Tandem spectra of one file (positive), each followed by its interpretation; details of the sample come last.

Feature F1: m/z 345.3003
57.0716 56
71.0870 70
85.1024 54
95.0861 79 C7H11+
253.2521 248 C17H33O+ (loss of C3H8O3)
271.2676 77
327.2905 999 C20H39O3+ (loss of H2O)
328.0070 74
328.0825 277
345.2983 296 precursor
Annotation: Ion C20H41O4+, likely [M+H]+ of C20H40O4; structure open. A better scan would help confirm this. RT = 3.1 min

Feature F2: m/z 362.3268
57.0728 40
71.0876 40
81.0708 26
85.1035 33
95.0864 43 C7H11+
253.2521 215 C17H33O+
271.2607 52
327.2901 999 C20H39O3+ (loss of H2O + NH3)
345.3015 500 C20H41O4+ (loss of NH3)
362.3277 111 precursor
Annotation: Probably MG 17:0, C20H40O4, as [M+NH4]+. RT = 3.1 min

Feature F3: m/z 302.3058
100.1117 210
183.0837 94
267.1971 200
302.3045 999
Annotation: Ion C18H40NO2+, likely [M+H]+ of C18H39NO2; structure open. RT = 3.1 min

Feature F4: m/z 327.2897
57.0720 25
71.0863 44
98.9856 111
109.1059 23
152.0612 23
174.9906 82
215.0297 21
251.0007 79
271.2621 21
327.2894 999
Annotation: Best ion formula, uncertain: C20H39O3+. Another ion of the same compound would help confirm this. RT = 3.1 min

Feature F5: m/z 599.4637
203.1419 17
204.1458 19
219.1748 421 C15H23O+
220.1784 564
221.1813 224
582.3797 58
597.5483 19
599.4648 999 precursor
Annotation: Ion C36H64NaO5+, likely [M+Na]+ of C36H64O5; structure open. Another ion of the same compound would help confirm this. RT = 3.1 min

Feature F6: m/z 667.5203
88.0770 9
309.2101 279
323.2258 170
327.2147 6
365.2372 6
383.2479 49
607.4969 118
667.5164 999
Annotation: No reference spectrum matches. Candidate ion formulas, none certain: C36H77O6P2+ (score 0.12, explains 95%). Precursor loses C2H4O2 to 607.4969. RT = 3.1 min

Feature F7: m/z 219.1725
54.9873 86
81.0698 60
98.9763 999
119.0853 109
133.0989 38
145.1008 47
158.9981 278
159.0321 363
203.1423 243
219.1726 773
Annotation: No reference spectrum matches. Formula: undetermined. By mass alone: 119.0853 C9H11+, 81.0698 C6H9+. RT = 3.2 min

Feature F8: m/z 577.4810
279.2278 54
405.3667 92
419.3845 89
431.3835 45
449.3712 96
478.1925 76
517.2997 89
541.4648 106
559.4708 619 C36H63O4+ (loss of H2O)
577.4808 999 precursor
Annotation: Ion C36H65O5+, likely [M+H]+ of C36H64O5; structure open. A better scan would help confirm this. RT = 3.2 min

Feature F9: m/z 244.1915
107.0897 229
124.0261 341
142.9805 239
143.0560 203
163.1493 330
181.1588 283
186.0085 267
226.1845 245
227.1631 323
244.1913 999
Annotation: Best ion formula, uncertain: C13H26NO3+. RT = 3.3 min

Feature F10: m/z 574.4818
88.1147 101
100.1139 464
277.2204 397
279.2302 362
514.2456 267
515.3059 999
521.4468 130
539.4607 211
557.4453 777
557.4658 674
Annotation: Ion formula C36H64NO4+; adduct and structure open. A better scan would help confirm this. RT = 3.3 min

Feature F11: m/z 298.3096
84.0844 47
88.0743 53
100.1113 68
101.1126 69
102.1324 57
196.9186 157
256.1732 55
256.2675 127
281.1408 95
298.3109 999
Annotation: Best ion formula, uncertain: C19H40NO+. RT = 3.3 min

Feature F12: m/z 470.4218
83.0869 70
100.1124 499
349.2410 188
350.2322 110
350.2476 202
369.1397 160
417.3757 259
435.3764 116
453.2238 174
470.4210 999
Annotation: Ion formula C28H56NO4+; adduct and structure open. A better scan would help confirm this. RT = 3.3 min

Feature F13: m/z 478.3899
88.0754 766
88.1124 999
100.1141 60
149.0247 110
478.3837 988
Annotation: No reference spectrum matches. Candidate ion formulas, none certain: C29H52NO4+ (score 0.49, explains 77%). By mass alone: 88.1124 C5H14N+, 88.0754 C4H10NO+. RT = 3.3 min

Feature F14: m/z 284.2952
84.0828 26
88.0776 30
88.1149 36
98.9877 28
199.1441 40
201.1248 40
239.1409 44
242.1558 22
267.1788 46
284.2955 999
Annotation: Ion C18H38NO+, likely [M+H]+ of C18H37NO; structure open. RT = 3.4 min

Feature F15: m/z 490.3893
55.0562 23
83.0869 63
100.1130 715 C6H14N+
149.0254 26
159.0808 24
175.0614 49
233.1030 106
391.2793 21
473.1639 50
490.3881 999 precursor
Annotation: Best ion formula, uncertain: C30H52NO4+. RT = 3.4 min

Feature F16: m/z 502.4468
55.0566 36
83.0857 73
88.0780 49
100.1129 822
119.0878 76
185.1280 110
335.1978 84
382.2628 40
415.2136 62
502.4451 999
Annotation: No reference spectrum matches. Candidate ion formulas, none certain: C29H60NO5+ (score 0.12, explains 30%). By mass alone: 100.1129 C6H14N+, 83.0857 C6H11+. RT = 3.4 min

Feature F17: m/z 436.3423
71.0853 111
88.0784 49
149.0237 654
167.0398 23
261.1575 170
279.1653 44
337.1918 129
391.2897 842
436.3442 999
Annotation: Best ion formula, uncertain: C26H46NO4+. A better scan would help confirm this. RT = 3.4 min

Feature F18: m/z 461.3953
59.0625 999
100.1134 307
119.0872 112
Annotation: Best ion formula, uncertain: C25H53N2O5+. Another ion of the same compound would help confirm this. RT = 3.4 min

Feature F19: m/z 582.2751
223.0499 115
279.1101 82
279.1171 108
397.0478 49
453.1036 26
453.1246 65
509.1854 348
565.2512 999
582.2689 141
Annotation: Best ion formula, uncertain: C29H46NO7P2+. RT = 3.4 min

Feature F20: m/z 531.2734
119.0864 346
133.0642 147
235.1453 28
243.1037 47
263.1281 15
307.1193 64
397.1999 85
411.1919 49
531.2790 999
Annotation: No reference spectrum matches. Candidate ion formulas, none certain: C25H43N2O8S+ (score 0.11, explains 100%). By mass alone: 119.0864 C9H11+. RT = 3.5 min

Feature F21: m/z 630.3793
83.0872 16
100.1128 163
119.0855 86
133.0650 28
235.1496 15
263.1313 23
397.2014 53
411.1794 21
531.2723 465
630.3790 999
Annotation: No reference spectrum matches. Formula: undetermined. By mass alone: 119.0855 C9H11+, 100.1128 C6H14N+. RT = 3.5 min

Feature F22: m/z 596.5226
100.1118 100
279.2304 57 C18H31O2+
293.2503 28
317.3268 24
515.4952 43
525.4656 120 C36H61O2+ (loss of H9NO3)
543.4759 572 C36H63O3+ (loss of 2 H2O + NH3)
561.4887 999 C36H65O4+ (loss of H2O + NH3)
578.4874 28
579.4955 466 C36H67O5+ (loss of NH3)
Annotation: Best ion formula, uncertain: C36H70NO5+. RT = 3.5 min

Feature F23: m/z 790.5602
184.0731 136 C5H15NO4P+
650.4476 8
690.4760 10
772.5473 139 C42H79NO9P+ (loss of H2O)
790.5570 999 precursor
Annotation: Best ion formula, uncertain: C42H81NO10P+. Class: Glycerophospholipids. RT = 3.5 min

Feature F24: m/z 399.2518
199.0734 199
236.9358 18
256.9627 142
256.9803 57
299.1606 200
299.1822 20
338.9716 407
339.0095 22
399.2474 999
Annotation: Best ion formula, uncertain: C18H40O7P+. RT = 3.6 min

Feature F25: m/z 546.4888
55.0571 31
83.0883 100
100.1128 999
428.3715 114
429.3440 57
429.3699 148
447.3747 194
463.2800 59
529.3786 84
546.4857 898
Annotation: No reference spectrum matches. Candidate ion formulas, none certain: C35H64NO3+ (score 0.41, explains 38%). By mass alone: 100.1128 C6H14N+. RT = 3.6 min

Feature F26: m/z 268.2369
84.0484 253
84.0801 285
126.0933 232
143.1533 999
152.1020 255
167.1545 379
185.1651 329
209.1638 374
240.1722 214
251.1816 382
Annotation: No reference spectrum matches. Formula: undetermined. Precursor loses C3H9N to 209.1638. By mass alone: 167.1545 C10H19N2+, 143.1533 C8H19N2+, 84.0801 C5H10N+. Often a marker: 84.0801 (lysine or pipecolate immonium); isomers are possible. RT = 3.6 min

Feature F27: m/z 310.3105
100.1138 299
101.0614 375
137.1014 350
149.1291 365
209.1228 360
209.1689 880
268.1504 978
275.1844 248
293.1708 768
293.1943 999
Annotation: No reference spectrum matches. Formula: undetermined. RT = 3.6 min

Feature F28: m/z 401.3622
88.0780 136
109.1014 675 C8H13+
127.1122 128 C8H15O+
239.2361 215 C16H31O+
294.9812 87
341.0911 233
365.3419 596 C24H45O2+ (loss of 2 H2O)
383.3238 99
383.3560 999
384.2786 74
Annotation: Best ion formula, uncertain: C24H49O4+. Another ion of the same compound would help confirm this. RT = 3.6 min

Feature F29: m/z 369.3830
100.1145 34
112.0458 37
270.1493 29
310.1841 46
324.3263 766 C21H42NO+ (loss of C2H7N)
369.3818 999 precursor
Annotation: Ion C23H49N2O+, likely [M+H]+ of C23H48N2O; structure open. A better scan would help confirm this. RT = 3.6 min.
Candidates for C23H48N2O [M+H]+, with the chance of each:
Stearamidopropyl dimethylamine, CCCCCCCCCCCCCCCCCC(=O)NCCCN(C)C, p=41%
N-[4-(dimethylamino)butyl]heptadecanamide, CCCCCCCCCCCCCCCCC(=O)NCCCCN(C)C, p=6%
N-[3-(dimethylamino)propyl]-16-methylheptadecanamide, CC(C)CCCCCCCCCCCCCCC(=O)NCCCN(C)C, p=5%
something else, p=48%

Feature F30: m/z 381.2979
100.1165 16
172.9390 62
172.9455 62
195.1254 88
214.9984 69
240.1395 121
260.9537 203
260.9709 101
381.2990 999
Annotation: Best ion formula, uncertain: C21H42NaO4+. Another ion of the same compound would help confirm this. RT = 3.6 min

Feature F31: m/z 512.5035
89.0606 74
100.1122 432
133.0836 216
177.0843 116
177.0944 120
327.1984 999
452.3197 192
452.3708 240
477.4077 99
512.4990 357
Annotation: Best ion formula, uncertain: C32H66NO3+. The call may need more than this one scan. RT = 3.7 min

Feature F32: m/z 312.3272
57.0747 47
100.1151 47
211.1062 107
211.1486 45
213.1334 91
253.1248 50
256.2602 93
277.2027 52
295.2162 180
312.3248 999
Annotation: Best ion formula, uncertain: C20H42NO+. A better scan would help confirm this. RT = 3.7 min

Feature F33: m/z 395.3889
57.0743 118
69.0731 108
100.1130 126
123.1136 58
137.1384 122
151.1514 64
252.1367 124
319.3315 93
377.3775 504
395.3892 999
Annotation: Best ion formula, uncertain: C26H51O2+. RT = 3.7 min

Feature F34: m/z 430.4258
88.1132 220
95.0850 122 C7H11+
100.1121 587 C6H14N+
102.1290 117
191.1785 112 C14H23+
283.2606 97
359.3654 153 C26H47+ (loss of H9NO3)
377.3744 299
395.3885 999 C26H51O2+ (loss of H2O + NH3)
413.3435 110
Annotation: Best ion formula, uncertain: C26H56NO3+. RT = 3.7 min

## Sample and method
Run type: pooled QC
Method: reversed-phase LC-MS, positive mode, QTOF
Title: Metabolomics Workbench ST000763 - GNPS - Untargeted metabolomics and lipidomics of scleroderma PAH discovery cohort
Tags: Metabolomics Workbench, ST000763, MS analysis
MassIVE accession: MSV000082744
